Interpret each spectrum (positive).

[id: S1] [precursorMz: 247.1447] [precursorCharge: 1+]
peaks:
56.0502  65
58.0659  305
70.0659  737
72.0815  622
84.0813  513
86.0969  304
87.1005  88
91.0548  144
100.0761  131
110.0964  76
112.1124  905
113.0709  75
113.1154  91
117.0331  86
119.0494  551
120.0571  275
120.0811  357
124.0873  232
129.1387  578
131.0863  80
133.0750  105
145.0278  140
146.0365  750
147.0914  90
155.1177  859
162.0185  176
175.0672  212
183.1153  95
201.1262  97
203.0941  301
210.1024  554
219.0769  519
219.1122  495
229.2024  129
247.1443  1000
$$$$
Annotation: Fragments with one fitting formula: 147.0914 C9H11N2+, 131.0863 C10H11+, 124.0873 C6H10N3+, 120.0811 C8H10N+, 113.0709 C5H9N2O+, 112.1124 C7H14N+, 110.0964 C7H12N+, 100.0761 C5H10NO+, 91.0548 C7H7+, 86.0969 C5H12N+, 84.0813 C5H10N+, 72.0815 C4H10N+, 70.0659 C4H8N+, 58.0659 C3H8N+, 56.0502 C3H6N+. Formula candidates: C14H19N2O2+ 0.19. Retention time: 150 s.

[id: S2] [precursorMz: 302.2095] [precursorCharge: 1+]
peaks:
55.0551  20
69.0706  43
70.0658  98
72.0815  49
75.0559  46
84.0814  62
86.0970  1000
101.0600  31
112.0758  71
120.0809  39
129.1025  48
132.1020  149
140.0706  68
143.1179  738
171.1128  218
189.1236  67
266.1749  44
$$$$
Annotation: Fragments with one fitting formula: 140.0706 C7H10NO2+, 132.1020 C6H14NO2+, 112.0758 C6H10NO+, 86.0970 C5H12N+, 84.0814 C5H10N+, 70.0658 C4H8N+. Retention time: 150 s.

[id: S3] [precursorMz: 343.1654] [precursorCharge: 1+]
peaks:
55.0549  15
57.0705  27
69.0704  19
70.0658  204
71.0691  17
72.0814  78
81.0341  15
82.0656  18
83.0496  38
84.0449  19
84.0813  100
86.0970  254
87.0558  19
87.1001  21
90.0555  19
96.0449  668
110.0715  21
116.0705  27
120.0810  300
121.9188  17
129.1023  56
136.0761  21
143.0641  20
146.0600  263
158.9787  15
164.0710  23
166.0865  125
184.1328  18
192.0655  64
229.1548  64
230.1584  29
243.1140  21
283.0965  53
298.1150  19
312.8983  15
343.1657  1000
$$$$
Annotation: C19H23N2O4+; most likely C19H22N2O4 as [M+H]+. No structure assigned. Class: Carboxylic acids and derivatives. This scan alone may not settle the call. Retention time: 152 s.
Peaks:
70.0658: C4H8N+
72.0814: C4H10N+
83.0496: C5H7O+
84.0813: C5H10N+
86.0970: C5H12N+
96.0449: C5H6NO+
116.0705: C5H10NO2+
120.0810: C8H10N+
129.1023: C6H13N2O+
146.0600: C9H8NO+
166.0865: C9H12NO2+
192.0655: C10H10NO3+
283.0965: C17H15O4+ loss of C2H8N2
343.1657: C19H23N2O4+ (precursor)

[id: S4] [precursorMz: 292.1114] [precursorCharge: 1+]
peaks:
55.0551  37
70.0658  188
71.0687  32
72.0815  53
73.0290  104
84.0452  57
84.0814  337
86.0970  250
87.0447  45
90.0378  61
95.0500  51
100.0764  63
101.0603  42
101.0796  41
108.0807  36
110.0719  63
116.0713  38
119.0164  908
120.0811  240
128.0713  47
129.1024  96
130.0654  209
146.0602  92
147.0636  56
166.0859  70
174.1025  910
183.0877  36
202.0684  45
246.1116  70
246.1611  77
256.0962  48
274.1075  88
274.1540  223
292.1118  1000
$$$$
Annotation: C14H18N3O2S+; most likely C14H17N3O2S as [M+H]+. No structure assigned. Retention time: 154 s.
Peaks:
55.0551: C4H7+
70.0658: C4H8N+
72.0815: C4H10N+
73.0290: C3H5O2+
84.0452: C4H6NO+
84.0814: C5H10N+
86.0970: C5H12N+
87.0447: C4H7O2+
90.0378: C3H8NS+
95.0500: C6H7O+
100.0764: C5H10NO+
101.0603: C5H9O2+
110.0719: C5H8N3+
116.0713: C5H10NO2+
119.0164: C4H7O2S+
120.0811: C8H10N+
128.0713: C6H10NO2+
129.1024: C6H13N2O+
130.0654: C9H8N+
146.0602: C9H8NO+
166.0859: C9H12NO2+
174.1025: C10H12N3+
202.0684: C12H12NS+ loss of C2H6N2O2
292.1118: C14H18N3O2S+ (precursor)
Chance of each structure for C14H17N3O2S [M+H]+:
Fasudil, O=S(=O)(c1cccc2cnccc12)N1CCCNCC1: 0.21
none of these: 0.79

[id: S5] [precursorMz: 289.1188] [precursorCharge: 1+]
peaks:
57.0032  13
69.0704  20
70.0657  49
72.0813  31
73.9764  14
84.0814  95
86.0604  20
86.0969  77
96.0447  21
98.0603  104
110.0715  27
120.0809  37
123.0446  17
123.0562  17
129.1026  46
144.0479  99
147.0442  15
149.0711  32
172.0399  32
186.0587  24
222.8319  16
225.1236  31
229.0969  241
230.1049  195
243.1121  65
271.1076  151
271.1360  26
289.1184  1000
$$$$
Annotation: Formula candidates: C15H17N2O4+ 0.82. Top candidate: [M+H]+ of C15H16N2O4. Assuming C15H17N2O4+: assigned ions: 271.1076 C15H15N2O3+, 243.1121 C14H15N2O2+, 229.0969 C13H13N2O2+, 172.0399 C10H6NO2+, 149.0711 C8H9N2O+, 147.0442 C9H7O2+, 123.0562 C6H7N2O+, 123.0446 C7H7O2+, 120.0809 C8H10N+, 98.0603 C5H8NO+, 96.0447 C5H6NO+, 86.0969 C5H12N+, 86.0604 C4H8NO+, 84.0814 C5H10N+, 72.0813 C4H10N+, 70.0657 C4H8N+, 69.0704 C5H9+. Retention time: 157 s.

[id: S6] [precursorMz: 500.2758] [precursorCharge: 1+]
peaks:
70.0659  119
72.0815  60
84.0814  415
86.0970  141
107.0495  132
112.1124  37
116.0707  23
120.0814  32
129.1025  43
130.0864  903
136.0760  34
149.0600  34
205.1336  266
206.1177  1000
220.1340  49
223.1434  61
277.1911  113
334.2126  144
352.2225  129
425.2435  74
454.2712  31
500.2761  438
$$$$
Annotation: C27H38N3O6+; most likely C27H37N3O6 as [M+H]+. No structure assigned. Retention time: 158 s.
Peaks:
70.0659: C4H8N+
72.0815: C4H10N+
84.0814: C5H10N+
86.0970: C5H12N+
107.0495: C7H7O+
129.1025: C6H13N2O+
130.0864: C6H12NO2+
205.1336: C12H17N2O+
206.1177: C12H16NO2+
220.1340: C13H18NO2+
277.1911: C16H25N2O2+
334.2126: C18H28N3O3+
352.2225: C18H30N3O4+
425.2435: C25H33N2O4+ loss of C2H5NO2
500.2761: C27H38N3O6+ (precursor)
Chance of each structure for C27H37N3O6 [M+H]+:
O=C(CO)NCCCCN(CCCNC(=O)CCc1ccc(O)cc1)C(=O)CCc1ccc(O)cc1 (in silico): 0.15
none of these: 0.85

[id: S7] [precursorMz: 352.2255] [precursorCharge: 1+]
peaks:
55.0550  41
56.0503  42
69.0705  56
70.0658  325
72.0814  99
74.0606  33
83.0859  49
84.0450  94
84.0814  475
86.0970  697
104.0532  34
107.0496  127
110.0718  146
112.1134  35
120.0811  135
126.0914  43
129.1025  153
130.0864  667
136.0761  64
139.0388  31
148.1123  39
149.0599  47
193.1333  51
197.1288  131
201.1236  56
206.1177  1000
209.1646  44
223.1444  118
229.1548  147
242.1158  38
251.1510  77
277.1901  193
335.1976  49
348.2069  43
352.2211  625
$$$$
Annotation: Fragments with one fitting formula: 136.0761 C8H10NO+, 130.0864 C6H12NO2+, 129.1025 C6H13N2O+, 120.0811 C8H10N+, 107.0496 C7H7O+, 86.0970 C5H12N+, 84.0814 C5H10N+, 84.0450 C4H6NO+, 72.0814 C4H10N+, 70.0658 C4H8N+, 69.0705 C5H9+. Formula candidates: C23H30NO2+ 0.25. Retention time: 159 s.

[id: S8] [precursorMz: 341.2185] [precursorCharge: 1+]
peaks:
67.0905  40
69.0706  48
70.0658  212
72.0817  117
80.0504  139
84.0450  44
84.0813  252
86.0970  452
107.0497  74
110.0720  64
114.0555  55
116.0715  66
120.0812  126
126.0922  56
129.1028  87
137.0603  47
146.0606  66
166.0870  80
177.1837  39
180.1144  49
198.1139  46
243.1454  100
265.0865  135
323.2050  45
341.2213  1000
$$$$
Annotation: Fragments with one fitting formula: 166.0870 C9H12NO2+, 137.0603 C8H9O2+, 129.1028 C6H13N2O+, 126.0922 C7H12NO+, 120.0812 C8H10N+, 116.0715 C5H10NO2+, 114.0555 C5H8NO2+, 107.0497 C7H7O+, 86.0970 C5H12N+, 84.0813 C5H10N+, 84.0450 C4H6NO+, 70.0658 C4H8N+, 69.0706 C5H9+. Formula candidates: C16H29N4O4+ 0.26. Retention time: 160 s.

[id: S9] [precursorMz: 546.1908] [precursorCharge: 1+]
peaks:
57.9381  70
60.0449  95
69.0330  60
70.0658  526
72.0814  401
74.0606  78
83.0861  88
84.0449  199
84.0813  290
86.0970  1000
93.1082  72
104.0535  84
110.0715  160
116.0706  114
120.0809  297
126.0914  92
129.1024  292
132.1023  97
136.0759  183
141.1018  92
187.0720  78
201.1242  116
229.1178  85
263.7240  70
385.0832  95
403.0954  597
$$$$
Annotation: Fragments with one fitting formula: 136.0759 C8H10NO+, 132.1023 C6H14NO2+, 129.1024 C6H13N2O+, 126.0914 C7H12NO+, 120.0809 C8H10N+, 116.0706 C5H10NO2+, 110.0715 C5H8N3+, 86.0970 C5H12N+, 84.0813 C5H10N+, 84.0449 C4H6NO+, 83.0861 C6H11+, 74.0606 C3H8NO+, 72.0814 C4H10N+, 70.0658 C4H8N+, 60.0449 C2H6NO+. Retention time: 161 s.

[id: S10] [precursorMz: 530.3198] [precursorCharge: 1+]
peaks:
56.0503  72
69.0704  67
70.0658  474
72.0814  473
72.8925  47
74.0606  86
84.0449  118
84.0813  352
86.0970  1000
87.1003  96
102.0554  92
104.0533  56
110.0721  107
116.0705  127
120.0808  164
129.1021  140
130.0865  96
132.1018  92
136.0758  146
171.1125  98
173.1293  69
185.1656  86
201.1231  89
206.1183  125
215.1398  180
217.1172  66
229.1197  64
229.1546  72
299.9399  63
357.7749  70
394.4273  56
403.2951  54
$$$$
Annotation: Ion formula probably C24H44N5O8+. This scan alone may not settle the call. Retention time: 161 s.
Peaks:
56.0503: C3H6N+
69.0704: C5H9+
70.0658: C4H8N+
72.0814: C4H10N+
74.0606: C3H8NO+
84.0449: C4H6NO+
84.0813: C5H10N+
86.0970: C5H12N+
102.0554: C4H8NO2+
110.0721: C5H8N3+
116.0705: C5H10NO2+
120.0808: C8H10N+
129.1021: C6H13N2O+
130.0865: C6H12NO2+
132.1018: C6H14NO2+
136.0758: C8H10NO+
171.1125: C8H15N2O2+
173.1293: C8H17N2O2+
185.1656: C10H21N2O+
201.1231: C9H17N2O3+
206.1183: C12H16NO2+
215.1398: C10H19N2O3+
229.1546: C11H21N2O3+

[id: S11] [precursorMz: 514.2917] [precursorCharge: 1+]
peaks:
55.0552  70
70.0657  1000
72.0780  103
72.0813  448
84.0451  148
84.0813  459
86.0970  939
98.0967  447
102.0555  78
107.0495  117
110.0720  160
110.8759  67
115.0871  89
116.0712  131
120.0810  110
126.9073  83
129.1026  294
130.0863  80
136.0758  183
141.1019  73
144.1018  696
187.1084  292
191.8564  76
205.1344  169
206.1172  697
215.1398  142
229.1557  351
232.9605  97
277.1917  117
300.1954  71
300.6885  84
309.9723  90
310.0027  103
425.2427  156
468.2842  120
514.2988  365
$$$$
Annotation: Fragments with one fitting formula: 136.0758 C8H10NO+, 130.0863 C6H12NO2+, 129.1026 C6H13N2O+, 120.0810 C8H10N+, 116.0712 C5H10NO2+, 115.0871 C5H11N2O+, 107.0495 C7H7O+, 102.0555 C4H8NO2+, 98.0967 C6H12N+, 86.0970 C5H12N+, 84.0813 C5H10N+, 84.0451 C4H6NO+, 72.0813 C4H10N+, 70.0657 C4H8N+. Formula candidates: C28H40N3O6+ 0.27. Retention time: 161 s.

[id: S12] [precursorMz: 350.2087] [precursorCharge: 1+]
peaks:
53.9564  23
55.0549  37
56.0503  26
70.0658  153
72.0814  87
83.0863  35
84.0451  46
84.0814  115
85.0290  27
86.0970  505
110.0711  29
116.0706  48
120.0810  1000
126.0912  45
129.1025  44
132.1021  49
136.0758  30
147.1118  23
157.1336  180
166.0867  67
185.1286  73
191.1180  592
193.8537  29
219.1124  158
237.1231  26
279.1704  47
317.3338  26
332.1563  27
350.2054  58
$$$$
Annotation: Tentatively Ala-Phe-Ile, CCC(C)C(NC(=O)C(Cc1ccccc1)NC(=O)C(C)N)C(=O)O or a related isomer (C18H27N3O4, [M+H]+). Retention time: 163 s.
Peaks:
70.0658: C4H8N+
72.0814: C4H10N+
84.0451: C4H6NO+
84.0814: C5H10N+
86.0970: C5H12N+
116.0706: C5H10NO2+
120.0810: C8H10N+
126.0912: C7H12NO+
129.1025: C6H13N2O+
132.1021: C6H14NO2+
157.1336: C8H17N2O+
166.0867: C9H12NO2+
185.1286: C9H17N2O2+
191.1180: C11H15N2O+
219.1124: C12H15N2O2+
279.1704: C15H23N2O3+ loss of C3H5NO
350.2054: C18H28N3O4+ (precursor)
Chance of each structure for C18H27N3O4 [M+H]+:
Ala-Phe-Leu, CC(C)CC(NC(=O)C(Cc1ccccc1)NC(=O)C(C)N)C(=O)O: 0.16
Ala-Phe-Ile, CCC(C)C(NC(=O)C(Cc1ccccc1)NC(=O)C(C)N)C(=O)O: 0.12
none of these: 0.72

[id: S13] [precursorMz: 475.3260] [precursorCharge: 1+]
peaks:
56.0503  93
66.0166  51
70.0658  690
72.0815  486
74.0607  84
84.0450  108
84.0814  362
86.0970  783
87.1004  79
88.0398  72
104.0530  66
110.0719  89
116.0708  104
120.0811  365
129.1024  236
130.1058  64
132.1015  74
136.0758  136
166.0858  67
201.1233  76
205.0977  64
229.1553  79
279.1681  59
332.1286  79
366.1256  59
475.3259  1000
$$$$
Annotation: Fragments with one fitting formula: 136.0758 C8H10NO+, 129.1024 C6H13N2O+, 120.0811 C8H10N+, 116.0708 C5H10NO2+, 88.0398 C3H6NO2+, 86.0970 C5H12N+, 84.0814 C5H10N+, 84.0450 C4H6NO+, 74.0607 C3H8NO+, 72.0815 C4H10N+, 70.0658 C4H8N+, 56.0503 C3H6N+. Retention time: 163 s.

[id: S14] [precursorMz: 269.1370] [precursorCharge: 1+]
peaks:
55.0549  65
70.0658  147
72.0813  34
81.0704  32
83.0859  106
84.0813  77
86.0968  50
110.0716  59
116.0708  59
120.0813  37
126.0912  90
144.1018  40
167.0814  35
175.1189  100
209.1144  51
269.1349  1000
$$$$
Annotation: Fragments with one fitting formula: 120.0813 C8H10N+, 116.0708 C5H10NO2+, 110.0716 C5H8N3+, 86.0968 C5H12N+, 84.0813 C5H10N+, 83.0859 C6H11+, 81.0704 C6H9+, 72.0813 C4H10N+, 70.0658 C4H8N+, 55.0549 C4H7+. Retention time: 165 s.

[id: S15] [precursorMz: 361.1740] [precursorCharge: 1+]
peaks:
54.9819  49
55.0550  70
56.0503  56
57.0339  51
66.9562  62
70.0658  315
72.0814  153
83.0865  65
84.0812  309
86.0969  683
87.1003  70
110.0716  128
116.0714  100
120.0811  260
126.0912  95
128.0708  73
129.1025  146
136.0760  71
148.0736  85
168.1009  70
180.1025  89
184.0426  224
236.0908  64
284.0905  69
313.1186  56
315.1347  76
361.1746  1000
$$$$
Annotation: Fragments with one fitting formula: 136.0760 C8H10NO+, 129.1025 C6H13N2O+, 128.0708 C6H10NO2+, 120.0811 C8H10N+, 116.0714 C5H10NO2+, 110.0716 C5H8N3+, 86.0969 C5H12N+, 84.0812 C5H10N+, 72.0814 C4H10N+, 70.0658 C4H8N+, 57.0339 C3H5O+, 55.0550 C4H7+. Retention time: 165 s.

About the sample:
Sample origin: Homo sapiens
MS platform: Q Exactive
This injection: extract: methanol-water (1:1); time: visit T1; material: feces; method: C18 reverse phase, ESI positive, Q Exactive; treatment: anti-inflammatory diet; clinical group: rheumatoid arthritis
Project: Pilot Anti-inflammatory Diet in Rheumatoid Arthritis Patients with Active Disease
